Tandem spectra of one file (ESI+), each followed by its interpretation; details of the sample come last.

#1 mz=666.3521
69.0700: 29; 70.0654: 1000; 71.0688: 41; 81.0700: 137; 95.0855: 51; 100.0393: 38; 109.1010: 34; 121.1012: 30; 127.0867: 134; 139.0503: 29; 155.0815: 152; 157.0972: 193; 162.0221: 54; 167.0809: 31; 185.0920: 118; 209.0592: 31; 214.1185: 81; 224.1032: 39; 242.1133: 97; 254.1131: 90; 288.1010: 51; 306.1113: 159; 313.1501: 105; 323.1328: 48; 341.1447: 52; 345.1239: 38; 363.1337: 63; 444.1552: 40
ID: Best ion formula, uncertain: C32H52N5O8S+. RT 4.8 min.
Assigned peaks: 444.1552 C17H26N5O7S+; 323.1328 C18H19N4S+; 313.1501 C13H21N4O5+; 254.1131 C11H16N3O4+; 242.1133 C10H16N3O4+; 214.1185 C9H16N3O3+; 185.0920 C8H13N2O3+; 162.0221 C5H8NO3S+; 157.0972 C7H13N2O2+; 155.0815 C7H11N2O2+; 127.0867 C6H11N2O+; 95.0855 C7H11+; 81.0700 C6H9+; 70.0654 C4H8N+

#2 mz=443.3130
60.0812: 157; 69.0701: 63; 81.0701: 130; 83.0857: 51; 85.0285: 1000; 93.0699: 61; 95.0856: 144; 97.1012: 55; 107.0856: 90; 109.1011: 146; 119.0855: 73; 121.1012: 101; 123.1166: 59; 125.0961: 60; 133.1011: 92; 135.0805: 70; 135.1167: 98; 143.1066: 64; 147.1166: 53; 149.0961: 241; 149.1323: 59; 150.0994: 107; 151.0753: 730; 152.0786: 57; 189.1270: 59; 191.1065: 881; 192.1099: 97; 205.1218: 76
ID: Likely formula C28H42O4 ([M+H]+, ion C28H43O4+). RT 4.8 min.
Assigned peaks: 205.1218 C13H17O2+; 191.1065 C12H15O2+; 189.1270 C13H17O+; 151.0753 C9H11O2+; 149.1323 C11H17+; 149.0961 C10H13O+; 147.1166 C11H15+; 143.1066 C8H15O2+; 135.1167 C10H15+; 135.0805 C9H11O+; 133.1011 C10H13+; 125.0961 C8H13O+; 123.1166 C9H15+; 121.1012 C9H13+; 119.0855 C9H11+; 109.1011 C8H13+; 107.0856 C8H11+; 97.1012 C7H13+; 95.0856 C7H11+; 93.0699 C7H9+; 85.0285 C4H5O2+; 83.0857 C6H11+; 81.0701 C6H9+; 69.0701 C5H9+

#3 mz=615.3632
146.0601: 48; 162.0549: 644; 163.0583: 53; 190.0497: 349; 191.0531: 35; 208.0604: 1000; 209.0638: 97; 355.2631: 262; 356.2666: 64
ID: Best ion formula, uncertain: C34H51N2O8+. RT 4.9 min.
Assigned peaks: 355.2631 C24H35O2+; 208.0604 C10H10NO4+; 190.0497 C10H8NO3+; 162.0549 C9H8NO2+; 146.0601 C9H8NO+

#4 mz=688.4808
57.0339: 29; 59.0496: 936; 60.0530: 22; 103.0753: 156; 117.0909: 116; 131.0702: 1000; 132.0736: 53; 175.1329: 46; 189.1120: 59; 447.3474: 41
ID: Tentatively CC(O)COC(C)COC(C)COC(C)COC(C)COC(C)COC(C)COC(C)COC(C)COC(C)COCCC(=O)O (C33H66O13, [M+NH4]+). RT 4.9 min.
Structure candidates for C33H66O13 [M+NH4]+, most likely first: 0.65 CC(O)COC(C)COC(C)COC(C)COC(C)COC(C)COC(C)COC(C)COC(C)COC(C)COCCC(=O)O; 0.35 other
Assigned peaks: 189.1120 C9H17O4+; 175.1329 C9H19O3+; 131.0702 C6H11O3+; 117.0909 C6H13O2+; 103.0753 C5H11O2+; 59.0496 C3H7O+

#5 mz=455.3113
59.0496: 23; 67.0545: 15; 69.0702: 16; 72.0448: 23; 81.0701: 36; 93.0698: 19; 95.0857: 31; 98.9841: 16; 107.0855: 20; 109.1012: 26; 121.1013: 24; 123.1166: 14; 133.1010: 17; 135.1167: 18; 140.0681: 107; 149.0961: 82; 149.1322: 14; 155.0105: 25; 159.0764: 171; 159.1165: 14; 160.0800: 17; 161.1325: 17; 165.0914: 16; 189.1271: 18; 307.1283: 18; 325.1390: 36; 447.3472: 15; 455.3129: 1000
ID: By mass alone: 161.1325 C12H17+, 159.1165 C12H15+, 159.0764 C6H11N2O3+, 149.1322 C11H17+, 149.0961 C10H13O+, 135.1167 C10H15+, 133.1010 C10H13+, 123.1166 C9H15+, 121.1013 C9H13+, 109.1012 C8H13+, 107.0855 C8H11+, 95.0857 C7H11+, 93.0698 C7H9+, 81.0701 C6H9+, 72.0448 C3H6NO+, 69.0702 C5H9+, 67.0545 C5H7+, 59.0496 C3H7O+. Formula: undetermined. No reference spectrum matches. RT 4.9 min.

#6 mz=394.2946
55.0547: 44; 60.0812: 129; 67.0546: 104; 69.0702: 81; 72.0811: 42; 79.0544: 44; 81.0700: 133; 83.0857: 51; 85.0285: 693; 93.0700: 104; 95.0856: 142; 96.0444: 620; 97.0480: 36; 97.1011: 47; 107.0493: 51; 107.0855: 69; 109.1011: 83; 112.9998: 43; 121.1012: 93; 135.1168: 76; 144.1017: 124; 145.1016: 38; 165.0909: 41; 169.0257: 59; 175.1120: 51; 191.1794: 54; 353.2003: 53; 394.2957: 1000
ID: Best ion formula, uncertain: C23H40NO4+. RT 4.9 min.
Assigned peaks: 394.2957 C23H40NO4+ (precursor); 191.1794 C14H23+; 175.1120 C12H15O+; 165.0909 C10H13O2+; 145.1016 C11H13+; 144.1017 C7H14NO2+; 135.1168 C10H15+; 121.1012 C9H13+; 109.1011 C8H13+; 107.0855 C8H11+; 107.0493 C7H7O+; 97.1011 C7H13+; 96.0444 C5H6NO+; 95.0856 C7H11+; 93.0700 C7H9+; 85.0285 C4H5O2+; 83.0857 C6H11+; 81.0700 C6H9+; 79.0544 C6H7+; 72.0811 C4H10N+; 69.0702 C5H9+; 67.0546 C5H7+; 60.0812 C3H10N+; 55.0547 C4H7+

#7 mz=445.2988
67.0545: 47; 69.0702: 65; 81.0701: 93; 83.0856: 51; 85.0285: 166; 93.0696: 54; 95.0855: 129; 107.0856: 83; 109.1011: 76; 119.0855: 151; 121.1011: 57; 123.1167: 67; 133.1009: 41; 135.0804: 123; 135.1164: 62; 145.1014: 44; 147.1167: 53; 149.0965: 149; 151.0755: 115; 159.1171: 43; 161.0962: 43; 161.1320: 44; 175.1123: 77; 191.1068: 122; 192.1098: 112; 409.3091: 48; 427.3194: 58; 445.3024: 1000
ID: By mass alone: 161.1320 C12H17+, 159.1171 C12H15+, 149.0965 C10H13O+, 147.1167 C11H15+, 145.1014 C11H13+, 135.1164 C10H15+, 135.0804 C9H11O+, 133.1009 C10H13+, 123.1167 C9H15+, 121.1011 C9H13+, 119.0855 C9H11+, 109.1011 C8H13+, 107.0856 C8H11+, 95.0855 C7H11+, 93.0696 C7H9+, 85.0285 C4H5O2+, 83.0856 C6H11+, 81.0701 C6H9+, 69.0702 C5H9+, 67.0545 C5H7+. Formula: undetermined. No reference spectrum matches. RT 4.9 min.

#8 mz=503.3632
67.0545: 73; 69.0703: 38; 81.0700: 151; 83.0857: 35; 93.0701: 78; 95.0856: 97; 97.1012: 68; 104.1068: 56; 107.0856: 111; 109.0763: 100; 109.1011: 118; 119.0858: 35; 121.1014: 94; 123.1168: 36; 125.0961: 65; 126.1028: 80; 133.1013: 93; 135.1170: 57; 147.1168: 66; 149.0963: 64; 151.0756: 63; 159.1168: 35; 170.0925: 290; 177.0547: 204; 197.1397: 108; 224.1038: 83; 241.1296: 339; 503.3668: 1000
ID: By mass alone: 159.1168 C12H15+, 149.0963 C10H13O+, 147.1168 C11H15+, 135.1170 C10H15+, 133.1013 C10H13+, 125.0961 C8H13O+, 123.1168 C9H15+, 121.1014 C9H13+, 119.0858 C9H11+, 109.1011 C8H13+, 109.0763 C6H9N2+, 107.0856 C8H11+, 104.1068 C5H14NO+, 97.1012 C7H13+, 95.0856 C7H11+, 93.0701 C7H9+, 83.0857 C6H11+, 81.0700 C6H9+, 69.0703 C5H9+, 67.0545 C5H7+. Formula: undetermined. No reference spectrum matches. RT 4.9 min.

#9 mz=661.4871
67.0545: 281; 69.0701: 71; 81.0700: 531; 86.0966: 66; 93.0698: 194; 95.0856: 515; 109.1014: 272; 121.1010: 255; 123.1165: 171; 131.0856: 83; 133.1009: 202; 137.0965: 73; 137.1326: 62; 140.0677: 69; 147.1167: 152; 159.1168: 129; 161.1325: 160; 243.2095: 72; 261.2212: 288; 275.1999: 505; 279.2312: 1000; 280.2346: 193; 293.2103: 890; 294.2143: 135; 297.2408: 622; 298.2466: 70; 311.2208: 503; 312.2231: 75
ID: Ranked ion formulas (unconfirmed): C36H69O10+ 0.81. Top candidate: [M+H]+ of C36H68O10. If C36H69O10+: fragment formulas: 311.2208 C18H31O4+, 297.2408 C18H33O3+, 293.2103 C18H29O3+, 279.2312 C18H31O2+, 275.1999 C18H27O2+, 261.2212 C18H29O+, 243.2095 C18H27+, 161.1325 C12H17+, 159.1168 C12H15+, 147.1167 C11H15+, 137.1326 C10H17+, 137.0965 C9H13O+, 133.1009 C10H13+, 131.0856 C10H11+, 123.1165 C9H15+, 121.1010 C9H13+, 109.1014 C8H13+, 95.0856 C7H11+, 93.0698 C7H9+, 81.0700 C6H9+, 69.0701 C5H9+, 67.0545 C5H7+. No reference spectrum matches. RT 4.9 min.

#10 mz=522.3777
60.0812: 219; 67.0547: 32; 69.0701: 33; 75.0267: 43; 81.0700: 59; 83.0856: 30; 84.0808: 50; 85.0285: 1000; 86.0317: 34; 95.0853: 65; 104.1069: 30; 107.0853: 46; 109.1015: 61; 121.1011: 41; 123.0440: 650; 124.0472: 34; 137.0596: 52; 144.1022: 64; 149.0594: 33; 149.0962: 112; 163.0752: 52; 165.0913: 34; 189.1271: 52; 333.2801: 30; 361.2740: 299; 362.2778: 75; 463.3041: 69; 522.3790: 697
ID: Likely formula C30H51NO6 ([M+H]+, ion C30H52NO6+). Class: Fatty Acyls. RT 4.9 min.
Structure candidates for C30H51NO6 [M+H]+, most likely first: 0.13 C[N+](C)(C)CC(CC(=O)[O-])OC(=O)CCCCCCCCCCCCCCCCc1cc(O)cc(O)c1 (in silico); 0.04 CC(CCCCCCCCCCCCCCc1cc(O)cc(O)c1)C(=O)OC(CC(=O)[O-])C[N+](C)(C)C (in silico); 0.83 other
Assigned peaks: 522.3790 C30H52NO6+ (precursor); 463.3041 C27H43O6+ loss of C3H9N; 361.2740 C23H37O3+ loss of C7H15NO3; 189.1271 C13H17O+; 163.0752 C10H11O2+; 149.0962 C10H13O+; 144.1022 C7H14NO2+; 137.0596 C8H9O2+; 123.0440 C7H7O2+; 121.1011 C9H13+; 109.1015 C8H13+; 107.0853 C8H11+; 95.0853 C7H11+; 85.0285 C4H5O2+; 84.0808 C5H10N+; 81.0700 C6H9+; 60.0812 C3H10N+

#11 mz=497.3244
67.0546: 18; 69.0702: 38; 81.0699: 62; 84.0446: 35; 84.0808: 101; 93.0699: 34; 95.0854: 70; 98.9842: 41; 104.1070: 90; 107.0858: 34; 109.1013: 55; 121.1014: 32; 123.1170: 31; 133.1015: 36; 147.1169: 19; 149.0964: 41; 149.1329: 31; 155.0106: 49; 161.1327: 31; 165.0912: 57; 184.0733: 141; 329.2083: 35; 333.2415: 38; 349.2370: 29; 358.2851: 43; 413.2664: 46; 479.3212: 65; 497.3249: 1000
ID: By mass alone: 161.1327 C12H17+, 149.1329 C11H17+, 149.0964 C10H13O+, 147.1169 C11H15+, 133.1015 C10H13+, 123.1170 C9H15+, 121.1014 C9H13+, 109.1013 C8H13+, 107.0858 C8H11+, 104.1070 C5H14NO+, 95.0854 C7H11+, 93.0699 C7H9+, 84.0808 C5H10N+, 84.0446 C4H6NO+, 81.0699 C6H9+, 69.0702 C5H9+, 67.0546 C5H7+. Formula: undetermined. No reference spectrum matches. RT 4.9 min.

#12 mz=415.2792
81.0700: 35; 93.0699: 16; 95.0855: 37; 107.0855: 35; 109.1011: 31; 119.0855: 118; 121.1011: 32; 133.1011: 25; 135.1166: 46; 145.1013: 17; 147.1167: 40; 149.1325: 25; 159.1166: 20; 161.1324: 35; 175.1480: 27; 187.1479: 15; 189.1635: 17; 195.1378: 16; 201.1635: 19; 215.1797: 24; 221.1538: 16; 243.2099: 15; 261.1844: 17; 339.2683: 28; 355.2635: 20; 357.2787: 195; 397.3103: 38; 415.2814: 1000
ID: [M+Na]+ of C24H40O4; probably ChenoDeoxyCholic acid, CC(CCC(=O)O)C1CCC2C3C(O)CC4CC(O)CCC4(C)C3CCC12C or a near isomer. RT 4.9 min.
Structure candidates for C24H40O4 [M+Na]+, most likely first: 0.30 Deoxycholic acid, CC(CCC(=O)O)C1CCC2C3CCC4CC(O)CCC4(C)C3CC(O)C12C; 0.07 CC(CCC(=O)O)C1CCC2C3CCC4CC(O)CCC4(C)C3C(O)CC12C; 0.07 ChenoDeoxyCholic acid, CC(CCC(=O)O)C1CCC2C3C(O)CC4CC(O)CCC4(C)C3CCC12C; 0.56 other
Assigned peaks: 415.2814 C24H40NaO4+ (precursor); 357.2787 C24H37O2+ loss of H3NaO2; 355.2635 C24H35O2+ loss of H5NaO2; 339.2683 C24H35O+ loss of H5NaO3; 261.1844 C17H25O2+ loss of C7H15NaO2; 243.2099 C18H27+ loss of C6H13NaO4; 221.1538 C14H21O2+ loss of C10H19NaO2; 215.1797 C16H23+; 201.1635 C15H21+; 195.1378 C12H19O2+; 189.1635 C14H21+; 187.1479 C14H19+; 175.1480 C13H19+; 161.1324 C12H17+; 159.1166 C12H15+; 149.1325 C11H17+; 147.1167 C11H15+; 145.1013 C11H13+; 135.1166 C10H15+; 133.1011 C10H13+; 121.1011 C9H13+; 119.0855 C9H11+; 109.1011 C8H13+; 107.0855 C8H11+; 95.0855 C7H11+; 93.0699 C7H9+; 81.0700 C6H9+

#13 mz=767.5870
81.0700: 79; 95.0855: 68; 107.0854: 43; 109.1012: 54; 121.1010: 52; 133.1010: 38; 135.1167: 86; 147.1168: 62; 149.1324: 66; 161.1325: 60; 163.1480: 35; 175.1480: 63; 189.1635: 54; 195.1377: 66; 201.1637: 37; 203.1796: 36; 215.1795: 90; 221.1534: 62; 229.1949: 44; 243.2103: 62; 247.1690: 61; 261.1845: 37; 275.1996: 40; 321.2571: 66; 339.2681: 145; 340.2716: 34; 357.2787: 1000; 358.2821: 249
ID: [M+H]+ of C48H78O7; a weak lead is CC(CCC(=O)OC1CCC2(C)C(CCC3C2CC(O)C2(C)C(C(C)CCC(=O)O)CCC32)C1)C1CCC2C3CCC4CC(O)CCC4(C)C3CC(O)C12C or something close to it. Class: Steroids and steroid derivatives. RT 5.0 min.
Assigned peaks: 357.2787 C24H37O2+; 339.2681 C24H35O+; 321.2571 C24H33+; 275.1996 C18H27O2+; 247.1690 C16H23O2+; 243.2103 C18H27+; 229.1949 C17H25+; 221.1534 C14H21O2+; 215.1795 C16H23+; 195.1377 C12H19O2+; 189.1635 C14H21+; 175.1480 C13H19+; 161.1325 C12H17+; 149.1324 C11H17+; 147.1168 C11H15+; 135.1167 C10H15+; 121.1010 C9H13+; 109.1012 C8H13+; 107.0854 C8H11+; 95.0855 C7H11+; 81.0700 C6H9+

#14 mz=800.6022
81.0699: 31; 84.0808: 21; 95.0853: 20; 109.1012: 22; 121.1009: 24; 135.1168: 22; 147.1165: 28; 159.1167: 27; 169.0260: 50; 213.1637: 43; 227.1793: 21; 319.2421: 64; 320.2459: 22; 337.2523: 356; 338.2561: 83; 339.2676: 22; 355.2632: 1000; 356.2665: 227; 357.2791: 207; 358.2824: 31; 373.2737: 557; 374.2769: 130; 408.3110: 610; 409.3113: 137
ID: Best ion formula, uncertain: C48H82NO8+. Another ion of the same compound would help confirm this. RT 5.0 min.
Assigned peaks: 408.3110 C24H42NO4+; 373.2737 C24H37O3+; 357.2791 C24H37O2+; 355.2632 C24H35O2+; 337.2523 C24H33O+; 319.2421 C24H31+; 213.1637 C16H21+

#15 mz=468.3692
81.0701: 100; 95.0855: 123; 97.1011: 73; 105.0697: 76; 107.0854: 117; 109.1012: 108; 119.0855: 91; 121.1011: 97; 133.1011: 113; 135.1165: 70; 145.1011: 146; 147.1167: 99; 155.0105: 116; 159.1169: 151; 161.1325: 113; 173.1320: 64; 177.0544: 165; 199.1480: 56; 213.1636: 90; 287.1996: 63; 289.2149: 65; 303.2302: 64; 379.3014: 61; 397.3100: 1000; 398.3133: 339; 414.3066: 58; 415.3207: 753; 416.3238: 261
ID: [M+NH4]+ of C27H46O5, probably trihydroxycholestanoic acid, CC(CCCC(C)C1CCC2C3C(O)CC4CC(O)CCC4(C)C3CC(O)C12C)C(=O)O. Class: Steroids and steroid derivatives. RT 5.0 min.
Structure candidates for C27H46O5 [M+NH4]+, most likely first: 0.76 trihydroxycholestanoic acid, CC(CCCC(C)C1CCC2C3C(O)CC4CC(O)CCC4(C)C3CC(O)C12C)C(=O)O; 0.03 CC(CCCC(C)C1CC(O)C2C3C(O)CC4CC(O)CCC4(C)C3CCC12C)C(=O)O; 0.21 other
Assigned peaks: 415.3207 C27H43O3+ loss of 2 H2O + NH3; 397.3100 C27H41O2+ loss of H9NO3; 379.3014 C27H39O+ loss of H11NO4; 213.1636 C16H21+; 199.1480 C15H19+; 177.0544 C10H9O3+; 173.1320 C13H17+; 161.1325 C12H17+; 159.1169 C12H15+; 147.1167 C11H15+; 145.1011 C11H13+; 135.1165 C10H15+; 133.1011 C10H13+; 121.1011 C9H13+; 119.0855 C9H11+; 109.1012 C8H13+; 107.0854 C8H11+; 105.0697 C8H9+; 97.1011 C7H13+; 95.0855 C7H11+; 81.0701 C6H9+

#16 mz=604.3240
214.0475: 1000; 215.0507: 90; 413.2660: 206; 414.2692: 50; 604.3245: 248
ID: Best ion formula, uncertain: C34H47NNaO7+. RT 5.0 min.
Structure candidates for C34H47NO7 [M+Na]+, most likely first: 0.23 CC(CCC(=O)O)C1CCC2C3C(O)CC4CC(OC(=O)CC5C(=O)Nc6ccccc65)CCC4(C)C3CC(O)C12C (in silico); 0.77 other
Assigned peaks: 604.3245 C34H47NNaO7+ (precursor); 413.2660 C24H38NaO4+ loss of C10H9NO3; 214.0475 C10H9NNaO3+

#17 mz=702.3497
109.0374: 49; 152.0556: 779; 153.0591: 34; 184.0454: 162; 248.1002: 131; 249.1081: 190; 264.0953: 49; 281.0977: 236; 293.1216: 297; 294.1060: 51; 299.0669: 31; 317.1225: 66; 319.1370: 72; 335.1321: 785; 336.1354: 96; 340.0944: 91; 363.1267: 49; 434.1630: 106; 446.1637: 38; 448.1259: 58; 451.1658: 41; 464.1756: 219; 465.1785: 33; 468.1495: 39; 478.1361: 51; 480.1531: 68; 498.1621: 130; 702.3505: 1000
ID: Likely formula C33H53N5O8S ([M+Na]+, ion C33H53N5NaO8S+). RT 5.0 min.
Assigned peaks: 702.3505 C33H53N5NaO8S+ (precursor); 498.1621 C18H29N5NaO8S+; 478.1361 C18H25N5NaO7S+; 448.1259 C17H23N5NaO6S+; 264.0953 C10H15N3NaO4+; 249.1081 C9H17N2O6+; 248.1002 C10H15N3NaO3+; 184.0454 C4H10NO7+; 152.0556 C4H10NO5+; 109.0374 C3H6N2NaO+

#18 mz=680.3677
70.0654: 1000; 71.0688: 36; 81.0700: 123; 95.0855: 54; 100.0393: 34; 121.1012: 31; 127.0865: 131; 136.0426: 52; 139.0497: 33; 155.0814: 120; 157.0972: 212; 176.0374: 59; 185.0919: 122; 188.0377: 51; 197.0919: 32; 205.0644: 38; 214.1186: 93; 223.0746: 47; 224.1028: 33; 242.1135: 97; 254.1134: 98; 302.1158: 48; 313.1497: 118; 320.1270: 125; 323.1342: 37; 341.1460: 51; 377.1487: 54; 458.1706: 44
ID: Likely formula C33H53N5O8S ([M+H]+, ion C33H54N5O8S+). Another ion of the same compound would help confirm this. RT 5.0 min.
Assigned peaks: 458.1706 C18H28N5O7S+; 377.1487 C14H25N4O6S+; 341.1460 C14H21N4O6+; 302.1158 C12H20N3O4S+; 254.1134 C11H16N3O4+; 242.1135 C10H16N3O4+; 214.1186 C9H16N3O3+; 188.0377 C7H10NO3S+; 185.0919 C8H13N2O3+; 176.0374 C6H10NO3S+; 157.0972 C7H13N2O2+; 155.0814 C7H11N2O2+; 136.0426 C4H10NO2S+; 127.0865 C6H11N2O+; 95.0855 C7H11+; 81.0700 C6H9+; 70.0654 C4H8N+

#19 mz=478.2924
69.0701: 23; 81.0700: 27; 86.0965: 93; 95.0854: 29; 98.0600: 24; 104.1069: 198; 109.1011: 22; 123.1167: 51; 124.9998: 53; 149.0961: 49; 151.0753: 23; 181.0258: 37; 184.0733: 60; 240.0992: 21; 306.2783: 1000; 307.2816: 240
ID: [M+H]+ of C23H44NO7P; a weak lead is GP-NAE 18:2, CCCCCC=CCC=CCCCCCCCC(=O)NCCOP(=O)(O)OCC(O)CO or something close to it. Class: Glycerophospholipids. RT 5.0 min.
Structure candidates for C23H44NO7P [M+H]+, most likely first: 0.63 GP-NAE 18:2, CCCCCC=CCC=CCCCCCCCC(=O)NCCOP(=O)(O)OCC(O)CO; 0.37 other
Assigned peaks: 306.2783 C20H36NO+ loss of C3H9O6P; 184.0733 C5H15NO4P+; 149.0961 C10H13O+; 124.9998 C2H6O4P+; 123.1167 C9H15+; 104.1069 C5H14NO+; 86.0965 C5H12N+

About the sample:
Organism or sample type: Mus musculus
Mass spectrometer: Q Exactive
Study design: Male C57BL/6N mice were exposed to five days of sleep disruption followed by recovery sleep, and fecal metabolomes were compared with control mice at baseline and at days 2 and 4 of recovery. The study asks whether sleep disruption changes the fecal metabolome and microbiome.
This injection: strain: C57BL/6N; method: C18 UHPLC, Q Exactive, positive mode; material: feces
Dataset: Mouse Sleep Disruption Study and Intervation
